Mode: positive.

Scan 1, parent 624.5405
strong (>30%): 89.0601 85.1017 [C6H13+] 117.0911 [C6H13O2+]
medium (5-30%): 133.0862 273.2434 [C16H33O3+] 87.0446 [C4H7O2+] 141.1654 99.1183 83.0867 [C6H11+] 161.1190 223.1562 135.1023 [C6H15O3+] 447.3555 139.1494 [C10H19+] 179.1292 [C8H19O4+] 177.1135 221.1407 118.0956
weak (<5%): 97.1023 [C7H13+] 86.1058
Annotation: Tentatively CCCCCCCCCCOCCOCCOCCOCCOCCOCCOCCOCCCCCCCCCC or a related isomer (C34H70O8, [M+NH4]+). Likely class: Organooxygen compounds. Eluted at 398 s.
Possible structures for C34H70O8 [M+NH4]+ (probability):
CCCCCCCCCCOCCOCCOCCOCCOCCOCCOCCOCCCCCCCCCC (0.53)
other (0.47)

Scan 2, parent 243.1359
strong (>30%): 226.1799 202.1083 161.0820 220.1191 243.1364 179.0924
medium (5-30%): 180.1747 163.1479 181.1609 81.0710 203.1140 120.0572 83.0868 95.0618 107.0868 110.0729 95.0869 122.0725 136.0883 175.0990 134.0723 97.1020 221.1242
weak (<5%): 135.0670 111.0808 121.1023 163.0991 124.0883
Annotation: Tentative composition C12H15N6+. This ion alone may not settle the call. Much of the strong signal is not assigned to this ion. Eluted at 398 s.

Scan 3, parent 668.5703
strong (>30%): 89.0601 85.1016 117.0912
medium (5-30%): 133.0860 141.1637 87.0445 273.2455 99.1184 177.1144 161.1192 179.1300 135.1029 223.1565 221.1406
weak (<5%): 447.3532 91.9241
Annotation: By mass alone: 141.1637 C10H21+, 133.0860 C6H13O3+, 117.0912 C6H13O2+, 89.0601 C4H9O2+, 87.0445 C4H7O2+, 85.1016 C6H13+. Often a marker: 133.0860 (polyethylene glycol unit), 89.0601 (polyethylene glycol unit); isomers are possible. Eluted at 395 s.

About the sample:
Acquired on: Orbitrap (Q-Exactive)
Study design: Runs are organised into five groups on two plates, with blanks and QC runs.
Run details: run type: blank
Repository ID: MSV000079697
